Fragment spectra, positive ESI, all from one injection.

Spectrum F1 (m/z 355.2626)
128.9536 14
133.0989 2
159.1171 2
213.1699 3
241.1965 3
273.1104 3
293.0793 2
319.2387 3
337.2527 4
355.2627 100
Tentative composition C24H35O2+. Observed at 0.5 min.

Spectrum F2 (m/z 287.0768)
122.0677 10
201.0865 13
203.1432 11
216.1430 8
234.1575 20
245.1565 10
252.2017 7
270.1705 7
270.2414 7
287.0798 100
Not annotated. Observed at 0.5 min.

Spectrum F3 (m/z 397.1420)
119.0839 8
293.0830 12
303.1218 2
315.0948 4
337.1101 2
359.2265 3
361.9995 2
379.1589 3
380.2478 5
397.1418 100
Ion formula C21H26KO5+; adduct and structure open. Another ion of the same compound would help confirm this. Observed at 0.5 min.

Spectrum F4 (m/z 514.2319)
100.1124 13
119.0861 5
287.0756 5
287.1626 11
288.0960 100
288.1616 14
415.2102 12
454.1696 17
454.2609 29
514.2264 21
Fragments with one fitting formula: 119.0861 C9H11+, 100.1124 C6H14N+. Observed at 0.5 min.

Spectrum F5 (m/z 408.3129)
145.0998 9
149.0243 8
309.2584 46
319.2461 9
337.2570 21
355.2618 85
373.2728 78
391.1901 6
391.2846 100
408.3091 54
Likely 12-Ketolithocholic acid, CC(CCC(=O)O)C1CCC2C3CCC4CC(O)CCC4(C)C3CC(=O)C12C or a close isomer (C24H38O4, [M+NH4]+). Class: Steroids and steroid derivatives. Observed at 0.6 min.
Structure candidates for C24H38O4 [M+NH4]+, most likely first: 12-Ketolithocholic acid, CC(CCC(=O)O)C1CCC2C3CCC4CC(O)CCC4(C)C3CC(=O)C12C (42%); 3a,7k-chenodeoxy-cholic-acid, CC(CCC(=O)O)C1CCC2C3C(=O)CC4CC(O)CCC4(C)C3CCC12C (12%); 7beta-Hydroxy-12-oxo-5beta-cholan-24-oic Acid, CC(CCC(=O)O)C1CCC2C3C(O)CC4CCCCC4(C)C3CC(=O)C12C (11%); 3beta-Hydroxy-11-oxo-5beta-cholan-24-oic Acid, CC(CCC(=O)O)C1CCC2C3CCC4CC(O)CCC4(C)C3C(=O)CC12C (7%); CC(CC(O)C(=O)O)C1CCC2C3CCC4CCCCC4(C)C3CC(=O)C12C (5%); other (23%)
Annotated peaks: m/z 408.3091 precursor; m/z 391.2846 C24H39O4+ loss of NH3; m/z 373.2728 C24H37O3+ loss of H2O + NH3; m/z 355.2618 C24H35O2+ loss of 2 H2O + NH3; m/z 309.2584 C23H33+ loss of CH9NO4; m/z 149.0243 C8H5O3+

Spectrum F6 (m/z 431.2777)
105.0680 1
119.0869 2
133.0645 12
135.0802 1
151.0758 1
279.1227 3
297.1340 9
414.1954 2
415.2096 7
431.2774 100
Ion formula C24H40NaO5+; adduct and structure open. Another ion of the same compound would help confirm this. Observed at 0.6 min.

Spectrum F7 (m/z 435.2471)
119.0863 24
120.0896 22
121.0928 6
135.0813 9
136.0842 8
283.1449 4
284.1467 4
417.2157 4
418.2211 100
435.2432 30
Precursor loses NH3 to 418.2211. Fragments with one fitting formula: 135.0813 C9H11O+, 119.0863 C9H11+. Candidate ion formulas, none certain: C21H36N2NaO6+ (81% of fragment height). Observed at 0.6 min.

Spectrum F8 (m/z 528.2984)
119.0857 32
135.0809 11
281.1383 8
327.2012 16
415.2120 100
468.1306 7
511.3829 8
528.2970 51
Fragments with one fitting formula: 135.0809 C9H11O+, 119.0857 C9H11+. Observed at 0.6 min.

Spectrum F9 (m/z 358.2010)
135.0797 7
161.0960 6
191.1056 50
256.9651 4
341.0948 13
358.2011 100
Likely Bisphenol A diglycidyl ether, CC(C)(c1ccc(OCC2CO2)cc1)c1ccc(OCC2CO2)cc1 (C21H24O4, [M+NH4]+). Class: Benzene and substituted derivatives. This scan alone may not settle the call. Observed at 0.7 min.
Structure candidates for C21H24O4 [M+NH4]+, most likely first: Bisphenol A diglycidyl ether, CC(C)(c1ccc(OCC2CO2)cc1)c1ccc(OCC2CO2)cc1 (84%); other (16%)
Annotated peaks: m/z 358.2011 precursor; m/z 191.1056 C12H15O2+; m/z 161.0960 C11H13O+; m/z 135.0797 C9H11O+

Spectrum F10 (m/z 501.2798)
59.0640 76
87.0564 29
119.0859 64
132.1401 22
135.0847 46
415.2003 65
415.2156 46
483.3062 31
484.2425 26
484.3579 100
Fragments with one fitting formula: 119.0859 C9H11+, 87.0564 C3H7N2O+. Observed at 0.8 min.

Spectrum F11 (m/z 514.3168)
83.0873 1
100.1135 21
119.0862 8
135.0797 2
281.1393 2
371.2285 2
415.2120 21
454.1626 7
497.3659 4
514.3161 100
Fragments with one fitting formula: 119.0862 C9H11+. Observed at 0.8 min.

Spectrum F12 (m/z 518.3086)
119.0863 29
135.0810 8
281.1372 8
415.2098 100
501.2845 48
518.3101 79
Fragments with one fitting formula: 135.0810 C9H11O+, 119.0863 C9H11+. Candidate ion formulas, none certain: C27H45NNaO7+ (87% of fragment height). Observed at 0.8 min.

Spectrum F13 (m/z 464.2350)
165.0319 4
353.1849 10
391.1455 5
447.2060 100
Precursor loses NH3 to 447.2060. Candidate ion formulas, none certain: C24H32F2N3O4+ (100% of fragment height); C27H31FN3O3+ (100% of fragment height). Observed at 0.9 min.

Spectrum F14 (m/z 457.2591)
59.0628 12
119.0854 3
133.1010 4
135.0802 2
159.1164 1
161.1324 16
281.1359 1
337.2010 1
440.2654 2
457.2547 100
Fragments with one fitting formula: 161.1324 C12H17+, 133.1010 C10H13+, 119.0854 C9H11+. Observed at 1.0 min.

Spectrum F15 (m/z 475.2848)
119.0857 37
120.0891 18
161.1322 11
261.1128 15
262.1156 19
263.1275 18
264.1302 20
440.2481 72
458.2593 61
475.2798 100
Precursor loses NH3 to 458.2593, H2O + NH3 to 440.2481. Fragments with one fitting formula: 161.1322 C12H17+, 119.0857 C9H11+. Observed at 1.0 min.

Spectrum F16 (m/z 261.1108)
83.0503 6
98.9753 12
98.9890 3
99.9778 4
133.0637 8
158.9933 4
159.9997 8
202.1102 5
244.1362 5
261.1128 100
Tentative composition C15H17O4+. This scan alone may not settle the call. Observed at 1.0 min.

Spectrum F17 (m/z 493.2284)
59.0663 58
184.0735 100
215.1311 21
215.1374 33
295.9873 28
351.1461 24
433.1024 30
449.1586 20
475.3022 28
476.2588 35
Unassigned. Observed at 1.1 min.

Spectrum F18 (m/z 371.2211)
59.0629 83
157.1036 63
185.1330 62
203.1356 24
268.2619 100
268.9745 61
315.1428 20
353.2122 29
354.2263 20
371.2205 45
Tentative composition C21H32NaO4+. Another ion of the same compound would help confirm this. Observed at 1.1 min.

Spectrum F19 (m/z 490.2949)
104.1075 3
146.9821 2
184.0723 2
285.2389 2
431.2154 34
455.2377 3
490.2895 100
Tentatively the lipid LPC 14:0 (C22H46NO7P, [M+Na]+). Observed at 1.1 min.
Annotated peaks: m/z 490.2895 precursor; m/z 431.2154 C19H37NaO7P+ loss of C3H9N; m/z 146.9821 C2H5NaO4P+; m/z 104.1075 C5H14NO+

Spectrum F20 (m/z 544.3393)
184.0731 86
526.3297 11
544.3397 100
Tentatively the lipid LPC 20:4 (C28H50NO7P, [M+H]+). Observed at 1.1 min.
Annotated peaks: m/z 544.3397 precursor; m/z 526.3297 C28H49NO6P+ loss of H2O; m/z 184.0731 C5H15NO4P+

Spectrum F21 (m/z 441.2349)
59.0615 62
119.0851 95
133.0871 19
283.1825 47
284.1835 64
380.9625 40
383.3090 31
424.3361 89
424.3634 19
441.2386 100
Fragments with one fitting formula: 119.0851 C9H11+, 59.0615 C2H7N2+. Observed at 1.1 min.

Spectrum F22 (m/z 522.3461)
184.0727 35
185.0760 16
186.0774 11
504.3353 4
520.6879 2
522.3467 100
Probably LPC 18:2, C26H50NO7P, as [M+H]+. The selected precursor is its M+2 isotope peak. Observed at 1.2 min.

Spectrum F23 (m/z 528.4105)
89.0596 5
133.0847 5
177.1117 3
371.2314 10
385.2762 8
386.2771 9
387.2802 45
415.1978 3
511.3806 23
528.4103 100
Ion formula C26H58NO9+; adduct and structure open. This scan alone may not settle the call. Observed at 1.2 min.

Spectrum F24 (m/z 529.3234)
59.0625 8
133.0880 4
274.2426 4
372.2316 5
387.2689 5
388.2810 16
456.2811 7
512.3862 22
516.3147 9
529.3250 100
No confident match or formula. Observed at 1.2 min.

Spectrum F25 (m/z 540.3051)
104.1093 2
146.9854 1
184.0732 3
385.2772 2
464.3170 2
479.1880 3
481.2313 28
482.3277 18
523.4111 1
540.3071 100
Tentatively the lipid LPC 18:3 (C26H48NO7P, [M+Na]+). The call may need more than this one scan. Observed at 1.2 min.
Annotated peaks: m/z 540.3071 precursor; m/z 481.2313 C23H39NaO7P+ loss of C3H9N

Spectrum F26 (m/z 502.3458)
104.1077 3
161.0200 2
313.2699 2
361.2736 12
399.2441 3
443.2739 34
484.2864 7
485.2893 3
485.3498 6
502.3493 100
Precursor loses C3H9N to 443.2739. Fragments with one fitting formula: 104.1077 C5H14NO+. Observed at 1.6 min.

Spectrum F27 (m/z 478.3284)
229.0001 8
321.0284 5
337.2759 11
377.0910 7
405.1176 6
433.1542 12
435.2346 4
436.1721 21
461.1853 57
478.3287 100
Tentative composition C24H49NO6P+. This scan alone may not settle the call. Observed at 1.7 min.

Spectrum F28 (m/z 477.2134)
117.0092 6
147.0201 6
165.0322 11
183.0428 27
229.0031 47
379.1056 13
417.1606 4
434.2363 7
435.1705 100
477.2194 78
Tentative composition C22H39O7P2+. Class: Benzene and substituted derivatives. Observed at 1.8 min.
Annotated peaks: m/z 477.2194 precursor; m/z 435.1705 C19H33O7P2+ loss of C3H6; m/z 417.1606 C19H31O6P2+ loss of C3H8O; m/z 379.1056 C15H25O7P2+ loss of C7H14; m/z 229.0031 C5H11O6P2+; m/z 165.0322 C5H10O4P+; m/z 147.0201 C5H8O3P+

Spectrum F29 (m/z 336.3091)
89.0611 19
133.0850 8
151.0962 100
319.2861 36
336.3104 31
[M+NH4]+ of C18H38O4; a weak lead is Triethylene Glycol Monododecyl Ether, CCCCCCCCCCCCOCCOCCOCCO or something close to it. Class: Organooxygen compounds. Observed at 1.9 min.
Structure candidates for C18H38O4 [M+NH4]+, most likely first: Triethylene Glycol Monododecyl Ether, CCCCCCCCCCCCOCCOCCOCCO (70%); 2-[2-[2-(10-methylundecoxy)ethoxy]ethoxy]ethanol, CC(C)CCCCCCCCCOCCOCCOCCO (6%); 2-[2-[2-(3-methylundecoxy)ethoxy]ethoxy]ethanol, CCCCCCCCC(C)CCOCCOCCOCCO (5%); 2-[2-[2-(9-methylundecoxy)ethoxy]ethoxy]ethanol, CCC(C)CCCCCCCCOCCOCCOCCO (4%); 2-[2-[2-(5-methylundecoxy)ethoxy]ethoxy]ethanol, CCCCCCC(C)CCCCOCCOCCOCCO (3%); other (12%)
Annotated peaks: m/z 336.3104 precursor; m/z 319.2861 C18H39O4+ loss of NH3; m/z 151.0962 C6H15O4+

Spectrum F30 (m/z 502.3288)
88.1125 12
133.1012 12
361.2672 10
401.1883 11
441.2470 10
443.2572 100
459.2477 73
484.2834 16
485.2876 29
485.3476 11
Tentative composition C24H50NNaO6P+. Another ion of the same compound would help confirm this. Observed at 2.0 min.

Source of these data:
Species: Mus musculus
Study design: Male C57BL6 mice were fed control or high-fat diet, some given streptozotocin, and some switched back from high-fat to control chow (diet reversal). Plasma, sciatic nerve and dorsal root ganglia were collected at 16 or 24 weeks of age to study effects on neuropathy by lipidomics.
Time: 16 weeks of age
Material: plasma
Strain: C57BL/6
Treatment: high-fat diet
Project: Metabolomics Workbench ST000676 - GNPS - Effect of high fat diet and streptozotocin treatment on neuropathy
